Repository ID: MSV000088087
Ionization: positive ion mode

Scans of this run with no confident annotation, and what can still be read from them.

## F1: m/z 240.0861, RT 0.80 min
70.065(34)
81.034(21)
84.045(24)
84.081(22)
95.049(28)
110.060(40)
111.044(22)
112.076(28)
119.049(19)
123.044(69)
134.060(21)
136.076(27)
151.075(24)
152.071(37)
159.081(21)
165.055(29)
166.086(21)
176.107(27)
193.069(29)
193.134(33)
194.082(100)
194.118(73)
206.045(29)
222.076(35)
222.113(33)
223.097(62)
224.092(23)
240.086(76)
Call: Tentative composition C11H14NO5+. (p = 0.56).
Peaks: m/z 70.065 C4H8N+; m/z 81.034 C5H5O+; m/z 84.045 C4H6NO+; m/z 84.081 C5H10N+; m/z 95.049 C6H7O+; m/z 110.060 C6H8NO+; m/z 111.044 C6H7O2+; m/z 112.076 C6H10NO+; m/z 119.049 C8H7O+; m/z 123.044 C7H7O2+; m/z 134.060 C8H8NO+; m/z 136.076 C8H10NO+; m/z 151.075 C9H11O2+ (loss of C2H3NO3); m/z 152.071 C8H10NO2+ (loss of C3H4O3); m/z 165.055 C9H9O3+ (loss of C2H5NO2); m/z 166.086 C9H12NO2+ (loss of C2H2O3); m/z 194.082 C10H12NO3+ (loss of CH2O2); m/z 206.045 C10H8NO4+ (loss of CH6O); m/z 222.076 C11H12NO4+ (loss of H2O); m/z 240.086 C11H14NO5+ precursor

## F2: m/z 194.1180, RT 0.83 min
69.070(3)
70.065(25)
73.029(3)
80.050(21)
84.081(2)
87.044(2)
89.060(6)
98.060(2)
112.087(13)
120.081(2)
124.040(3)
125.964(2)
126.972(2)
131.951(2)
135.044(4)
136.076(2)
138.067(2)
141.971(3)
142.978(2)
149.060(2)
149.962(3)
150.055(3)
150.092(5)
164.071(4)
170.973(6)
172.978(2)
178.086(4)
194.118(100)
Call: Tentative composition C11H16NO2+. (p = 0.56).
Peaks: m/z 69.070 C5H9+; m/z 70.065 C4H8N+; m/z 73.029 C3H5O2+; m/z 80.050 C5H6N+; m/z 84.081 C5H10N+; m/z 87.044 C4H7O2+; m/z 98.060 C5H8NO+ (loss of C6H8O); m/z 120.081 C8H10N+ (loss of C3H6O2); m/z 124.040 C6H6NO2+ (loss of C5H10); m/z 135.044 C8H7O2+ (loss of C3H9N); m/z 136.076 C8H10NO+ (loss of C3H6O); m/z 149.060 C9H9O2+ (loss of C2H7N); m/z 150.055 C8H8NO2+ (loss of C3H8); m/z 150.092 C9H12NO+ (loss of C2H4O); m/z 164.071 C9H10NO2+ (loss of C2H6); m/z 178.086 C10H12NO2+ (loss of CH4); m/z 194.118 C11H16NO2+ precursor
Chance of each structure for C11H16NO2 [M]+: 6-pyridin-1-ium-1-ylhexanoic acid, O=C(O)CCCCC[n+]1ccccc1 10%; not listed 90%

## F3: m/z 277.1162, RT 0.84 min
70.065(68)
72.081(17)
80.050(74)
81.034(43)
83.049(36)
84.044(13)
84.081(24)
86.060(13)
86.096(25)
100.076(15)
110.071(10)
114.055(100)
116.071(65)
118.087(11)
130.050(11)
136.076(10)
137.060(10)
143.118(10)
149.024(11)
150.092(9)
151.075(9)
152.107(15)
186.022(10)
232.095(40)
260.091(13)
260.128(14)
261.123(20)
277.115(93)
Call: Tentative composition C12H18N2NaO4+. This scan alone may not settle the call. (p = 0.70).
Peaks: m/z 70.065 C4H8N+; m/z 72.081 C4H10N+; m/z 80.050 C5H6N+; m/z 81.034 C5H5O+; m/z 83.049 C5H7O+; m/z 84.044 C4H6NO+; m/z 84.081 C5H10N+; m/z 86.060 C4H8NO+; m/z 86.096 C5H12N+; m/z 100.076 C5H10NO+; m/z 114.055 C5H8NO2+; m/z 116.071 C5H10NO2+; m/z 118.087 C5H12NO2+; m/z 130.050 C5H8NO3+; m/z 136.076 C8H10NO+; m/z 137.060 C8H9O2+; m/z 143.118 C7H15N2O+; m/z 149.024 C8H5O3+; m/z 150.092 C9H12NO+; m/z 151.075 C9H11O2+; m/z 152.107 C9H14NO+; m/z 232.095 C11H15NNaO3+ (loss of CH3NO); m/z 277.115 C12H18N2NaO4+ precursor

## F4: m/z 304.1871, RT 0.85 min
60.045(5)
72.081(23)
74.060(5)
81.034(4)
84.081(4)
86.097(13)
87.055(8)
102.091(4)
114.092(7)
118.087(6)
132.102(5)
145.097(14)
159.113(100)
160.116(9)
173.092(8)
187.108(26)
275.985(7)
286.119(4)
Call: Tentatively Ser-Val-Val, CC(C)C(NC(=O)C(NC(=O)C(N)CO)C(C)C)C(=O)O or a related isomer (C13H25N3O5, [M+H]+). (p = 0.63).
Peaks: m/z 60.045 C2H6NO+; m/z 72.081 C4H10N+; m/z 74.060 C3H8NO+; m/z 81.034 C5H5O+; m/z 84.081 C5H10N+; m/z 86.097 C5H12N+; m/z 87.055 C3H7N2O+; m/z 102.091 C5H12NO+; m/z 114.092 C6H12NO+; m/z 118.087 C5H12NO2+; m/z 132.102 C6H14NO2+; m/z 145.097 C6H13N2O2+; m/z 159.113 C7H15N2O2+; m/z 173.092 C7H13N2O3+; m/z 187.108 C8H15N2O3+
Chance of each structure for C13H25N3O5 [M+H]+: Ser-Val-Val, CC(C)C(NC(=O)C(NC(=O)C(N)CO)C(C)C)C(=O)O 63%; not listed 37%

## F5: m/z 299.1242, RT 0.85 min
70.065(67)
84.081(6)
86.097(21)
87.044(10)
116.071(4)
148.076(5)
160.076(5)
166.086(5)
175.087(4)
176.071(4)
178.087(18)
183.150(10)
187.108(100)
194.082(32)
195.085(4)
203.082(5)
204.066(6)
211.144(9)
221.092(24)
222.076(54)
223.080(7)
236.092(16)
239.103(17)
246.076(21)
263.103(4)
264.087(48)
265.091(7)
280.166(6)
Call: Tentative composition C13H19N2O6+. (p = 0.74).
Peaks: m/z 70.065 C4H8N+; m/z 84.081 C5H10N+; m/z 86.097 C5H12N+; m/z 87.044 C4H7O2+; m/z 116.071 C5H10NO2+; m/z 148.076 C9H10NO+; m/z 160.076 C10H10NO+; m/z 166.086 C9H12NO2+; m/z 178.087 C10H12NO2+; m/z 183.150 C10H19N2O+; m/z 187.108 C8H15N2O3+; m/z 194.082 C10H12NO3+; m/z 203.082 C11H11N2O2+ (loss of C2H8O4); m/z 204.066 C11H10NO3+ (loss of C2H9NO3); m/z 211.144 C11H19N2O2+ (loss of C2O4); m/z 221.092 C11H13N2O3+ (loss of C2H6O3); m/z 222.076 C11H12NO4+ (loss of C2H7NO2); m/z 236.092 C12H14NO4+ (loss of CH5NO2); m/z 239.103 C11H15N2O4+ (loss of C2H4O2); m/z 246.076 C13H12NO4+ (loss of 2 H2O + NH3); m/z 263.103 C13H15N2O4+ (loss of 2 H2O); m/z 264.087 C13H14NO5+ (loss of H2O + NH3)
Chance of each structure for C13H15NO6 [M+NH4]+: O=C(O)CCc1cc(O)c2n(c1=O)C(C(=O)O)CCC2 16%; not listed 84%

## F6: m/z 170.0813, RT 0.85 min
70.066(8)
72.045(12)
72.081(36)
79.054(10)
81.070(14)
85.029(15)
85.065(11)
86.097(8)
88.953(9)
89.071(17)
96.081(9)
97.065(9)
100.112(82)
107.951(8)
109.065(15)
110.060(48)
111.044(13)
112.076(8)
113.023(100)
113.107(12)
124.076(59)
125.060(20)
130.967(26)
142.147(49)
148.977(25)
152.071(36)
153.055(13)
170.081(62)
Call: Ion C8H12NO3+, likely [M+H]+ of C8H11NO3; structure open. (p = 0.80).
Peaks: m/z 70.066 C4H8N+; m/z 72.045 C3H6NO+ (loss of C5H6O2); m/z 72.081 C4H10N+ (loss of C4H2O3); m/z 79.054 C6H7+ (loss of C2H5NO3); m/z 81.070 C6H9+ (loss of C2H3NO3); m/z 85.029 C4H5O2+ (loss of C4H7NO); m/z 85.065 C5H9O+ (loss of C3H3NO2); m/z 86.097 C5H12N+ (loss of C3O3); m/z 96.081 C6H10N+ (loss of C2H2O3); m/z 97.065 C6H9O+ (loss of C2H3NO2); m/z 109.065 C7H9O+ (loss of CH3NO2); m/z 110.060 C6H8NO+ (loss of C2H4O2); m/z 111.044 C6H7O2+ (loss of C2H5NO); m/z 112.076 C6H10NO+ (loss of C2H2O2); m/z 113.023 C5H5O3+ (loss of C3H7N); m/z 124.076 C7H10NO+ (loss of CH2O2); m/z 125.060 C7H9O2+ (loss of CH3NO); m/z 152.071 C8H10NO2+ (loss of H2O); m/z 153.055 C8H9O3+ (loss of NH3); m/z 170.081 C8H12NO3+ precursor

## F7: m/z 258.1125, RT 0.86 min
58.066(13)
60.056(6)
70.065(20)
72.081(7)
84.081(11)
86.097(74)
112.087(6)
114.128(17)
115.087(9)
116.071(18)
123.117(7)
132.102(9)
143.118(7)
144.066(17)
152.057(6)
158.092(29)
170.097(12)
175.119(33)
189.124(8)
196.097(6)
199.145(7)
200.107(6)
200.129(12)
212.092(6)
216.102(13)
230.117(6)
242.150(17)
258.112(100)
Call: Tentative composition C15H16NO3+.

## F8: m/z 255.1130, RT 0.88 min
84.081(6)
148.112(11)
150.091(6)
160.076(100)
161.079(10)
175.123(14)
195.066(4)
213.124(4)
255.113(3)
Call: Tentative formulas, best first: C15H15N2O2+, score 0.68. Top candidate: [M+H]+ of C15H14N2O2. If C15H15N2O2+: fragment formulas: 160.076 C10H10NO+, 150.091 C9H12NO+, 84.081 C5H10N+.

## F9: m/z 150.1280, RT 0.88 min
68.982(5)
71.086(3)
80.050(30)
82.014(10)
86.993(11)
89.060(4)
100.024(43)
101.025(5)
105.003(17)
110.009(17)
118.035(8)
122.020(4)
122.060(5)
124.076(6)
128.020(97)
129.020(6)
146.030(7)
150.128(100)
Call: Tentative composition C10H16N+. The call may need more than this one scan. Some main peaks are unassigned, so the spectrum may be mixed.

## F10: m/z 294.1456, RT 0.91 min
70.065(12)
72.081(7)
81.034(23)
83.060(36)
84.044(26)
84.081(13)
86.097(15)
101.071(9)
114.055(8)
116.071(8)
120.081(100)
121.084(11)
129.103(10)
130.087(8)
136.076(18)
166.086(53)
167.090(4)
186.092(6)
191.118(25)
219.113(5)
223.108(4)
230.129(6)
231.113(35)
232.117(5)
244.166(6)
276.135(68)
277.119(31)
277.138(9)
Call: Tentatively Gln-Phe, NC(=O)CCC(N)C(=O)NC(Cc1ccccc1)C(=O)O or a related isomer (C14H19N3O4, [M+H]+). Class: Carboxylic acids and derivatives. (p = 0.65).
Peaks: m/z 70.065 C4H8N+; m/z 72.081 C4H10N+; m/z 81.034 C5H5O+; m/z 83.060 C4H7N2+; m/z 84.044 C4H6NO+; m/z 84.081 C5H10N+; m/z 86.097 C5H12N+; m/z 101.071 C4H9N2O+; m/z 114.055 C5H8NO2+; m/z 116.071 C5H10NO2+; m/z 120.081 C8H10N+; m/z 129.103 C6H13N2O+; m/z 130.087 C6H12NO2+; m/z 136.076 C8H10NO+; m/z 166.086 C9H12NO2+; m/z 186.092 C12H12NO+; m/z 191.118 C11H15N2O+; m/z 219.113 C12H15N2O2+ (loss of C2H5NO2); m/z 223.108 C11H15N2O3+ (loss of C3H5NO); m/z 230.129 C13H16N3O+ (loss of CH2O2 + H2O); m/z 231.113 C13H15N2O2+ (loss of CH5NO2); m/z 276.135 C14H18N3O3+ (loss of H2O); m/z 277.119 C14H17N2O4+ (loss of NH3)
Chance of each structure for C14H19N3O4 [M+H]+: Gln-Phe, NC(=O)CCC(N)C(=O)NC(Cc1ccccc1)C(=O)O 65%; not listed 35%

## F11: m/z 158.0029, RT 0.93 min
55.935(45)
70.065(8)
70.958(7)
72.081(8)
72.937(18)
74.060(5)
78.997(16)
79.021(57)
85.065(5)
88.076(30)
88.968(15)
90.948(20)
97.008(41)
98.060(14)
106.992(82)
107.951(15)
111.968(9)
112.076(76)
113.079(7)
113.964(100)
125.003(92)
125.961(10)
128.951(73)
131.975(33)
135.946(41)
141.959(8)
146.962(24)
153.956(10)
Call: Likely iron adduct ion: FeC5H10O2+. (p = 0.96)

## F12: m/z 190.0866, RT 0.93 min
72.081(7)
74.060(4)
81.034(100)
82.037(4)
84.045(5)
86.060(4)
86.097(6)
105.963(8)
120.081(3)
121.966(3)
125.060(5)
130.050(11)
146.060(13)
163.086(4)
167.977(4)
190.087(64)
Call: Tentative composition C11H12NO2+. (p = 0.62).
Peaks: m/z 74.060 C3H8NO+; m/z 81.034 C5H5O+; m/z 84.045 C4H6NO+; m/z 125.060 C7H9O2+ (loss of C4H3N); m/z 146.060 C9H8NO+ (loss of C2H4O); m/z 190.087 C11H12NO2+ precursor

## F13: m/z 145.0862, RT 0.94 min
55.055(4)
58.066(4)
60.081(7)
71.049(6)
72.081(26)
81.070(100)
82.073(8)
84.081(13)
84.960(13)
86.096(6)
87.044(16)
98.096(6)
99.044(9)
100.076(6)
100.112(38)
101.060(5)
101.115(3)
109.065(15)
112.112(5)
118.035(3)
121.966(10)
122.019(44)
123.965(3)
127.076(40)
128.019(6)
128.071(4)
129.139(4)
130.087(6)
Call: Neutral losses: H2O to 127.076, 2 H2O to 109.065, CH2O2 + H2O to 81.070. Fragments with one fitting formula: 127.076 C7H11O2+, 101.060 C5H9O2+, 100.076 C5H10NO+, 99.044 C5H7O2+, 87.044 C4H7O2+, 84.081 C5H10N+, 81.070 C6H9+, 72.081 C4H10N+, 71.049 C4H7O+.

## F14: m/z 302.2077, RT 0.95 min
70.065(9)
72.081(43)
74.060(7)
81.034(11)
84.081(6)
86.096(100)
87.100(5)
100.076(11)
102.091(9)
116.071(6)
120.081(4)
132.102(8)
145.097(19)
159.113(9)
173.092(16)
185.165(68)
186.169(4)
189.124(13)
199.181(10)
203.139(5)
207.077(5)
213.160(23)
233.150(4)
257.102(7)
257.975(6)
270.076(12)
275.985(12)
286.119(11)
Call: Tentatively Val-Ala-Ile, CCC(C)C(NC(=O)C(C)NC(=O)C(N)C(C)C)C(=O)O or a related isomer (C14H27N3O4, [M+H]+). Class: Polypeptides. (p = 0.51).
Peaks: m/z 70.065 C4H8N+; m/z 72.081 C4H10N+; m/z 74.060 C3H8NO+; m/z 81.034 C5H5O+; m/z 84.081 C5H10N+; m/z 86.096 C5H12N+; m/z 100.076 C5H10NO+; m/z 102.091 C5H12NO+; m/z 116.071 C5H10NO2+; m/z 132.102 C6H14NO2+; m/z 145.097 C6H13N2O2+; m/z 159.113 C7H15N2O2+; m/z 173.092 C7H13N2O3+; m/z 185.165 C10H21N2O+; m/z 189.124 C8H17N2O3+; m/z 199.181 C11H23N2O+; m/z 203.139 C9H19N2O3+ (loss of C5H9NO); m/z 213.160 C11H21N2O2+ (loss of C3H7NO2); m/z 233.150 C10H21N2O4+ (loss of C4H7N)

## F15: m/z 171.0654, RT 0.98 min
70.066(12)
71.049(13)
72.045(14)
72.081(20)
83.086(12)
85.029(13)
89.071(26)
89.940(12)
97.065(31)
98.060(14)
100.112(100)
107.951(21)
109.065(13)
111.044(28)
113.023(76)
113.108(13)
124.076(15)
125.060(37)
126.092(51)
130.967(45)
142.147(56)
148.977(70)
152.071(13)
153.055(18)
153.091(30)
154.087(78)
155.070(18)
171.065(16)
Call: Neutral losses: H2O to 153.055, CH2O2 to 125.060, C2H4O2 to 111.044, C2H2O3 to 97.065. Fragments with one fitting formula: 155.070 C8H11O3+, 153.055 C8H9O3+, 125.060 C7H9O2+, 113.023 C5H5O3+, 111.044 C6H7O2+, 109.065 C7H9O+, 98.060 C5H8NO+, 97.065 C6H9O+, 89.071 C3H9N2O+, 85.029 C4H5O2+, 83.086 C6H11+, 71.049 C4H7O+.

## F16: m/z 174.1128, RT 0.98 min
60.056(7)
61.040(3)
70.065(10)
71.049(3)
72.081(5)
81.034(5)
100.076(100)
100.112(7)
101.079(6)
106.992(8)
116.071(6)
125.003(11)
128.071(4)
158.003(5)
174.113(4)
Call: Tentative composition C8H16NO3+. (p = 0.73).
Peaks: m/z 70.065 C4H8N+; m/z 72.081 C4H10N+; m/z 81.034 C5H5O+ (loss of C3H11NO2); m/z 100.076 C5H10NO+ (loss of C3H6O2); m/z 100.112 C6H14N+ (loss of C2H2O3); m/z 116.071 C5H10NO2+ (loss of C3H6O); m/z 174.113 C8H16NO3+ precursor

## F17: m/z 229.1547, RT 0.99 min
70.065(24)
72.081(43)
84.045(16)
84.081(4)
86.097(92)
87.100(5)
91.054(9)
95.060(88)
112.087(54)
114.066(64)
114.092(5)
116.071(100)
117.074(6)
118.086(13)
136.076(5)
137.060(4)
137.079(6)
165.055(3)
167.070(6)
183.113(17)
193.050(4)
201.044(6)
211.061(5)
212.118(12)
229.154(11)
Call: Tentatively Leucylproline, CC(C)CC(N)C(=O)N1CCCC1C(=O)O or a related isomer (C11H20N2O3, [M+H]+). Class: Carboxylic acids and derivatives. (p = 0.56).
Peaks: m/z 70.065 C4H8N+; m/z 72.081 C4H10N+; m/z 84.045 C4H6NO+; m/z 84.081 C5H10N+; m/z 86.097 C5H12N+; m/z 91.054 C7H7+; m/z 95.060 C5H7N2+; m/z 116.071 C5H10NO2+; m/z 118.086 C5H12NO2+; m/z 136.076 C8H10NO+ (loss of C3H11NO2); m/z 183.113 C9H15N2O2+ (loss of C2H6O); m/z 229.154 C11H21N2O3+ precursor
Chance of each structure for C11H20N2O3 [M+H]+: Leucylproline, CC(C)CC(N)C(=O)N1CCCC1C(=O)O 23%; H-Ile-Pro-OH, CCC(C)C(N)C(=O)N1CCCC1C(=O)O 4%; not listed 73%

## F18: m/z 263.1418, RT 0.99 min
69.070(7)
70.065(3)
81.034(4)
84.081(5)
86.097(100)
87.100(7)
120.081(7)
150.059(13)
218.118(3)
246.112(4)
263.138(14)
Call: Likely Leu-met, CSCCC(NC(=O)C(N)CC(C)C)C(=O)O or a close isomer (C11H22N2O3S, [M+H]+). Class: Carboxylic acids and derivatives. (p = 0.72).
Peaks: m/z 69.070 C5H9+; m/z 84.081 C5H10N+; m/z 86.097 C5H12N+; m/z 120.081 C8H10N+; m/z 150.059 C5H12NO2S+
Chance of each structure for C11H22N2O3S [M+H]+: Leu-met, CSCCC(NC(=O)C(N)CC(C)C)C(=O)O 14%; H-Ile-Met-OH, CCC(C)C(N)C(=O)NC(CCSC)C(=O)O 7%; not listed 79%

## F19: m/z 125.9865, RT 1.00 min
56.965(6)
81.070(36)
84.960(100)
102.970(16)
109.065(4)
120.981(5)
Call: Likely calcium adduct ion: CaC3H4NO2+. (p = 0.65)
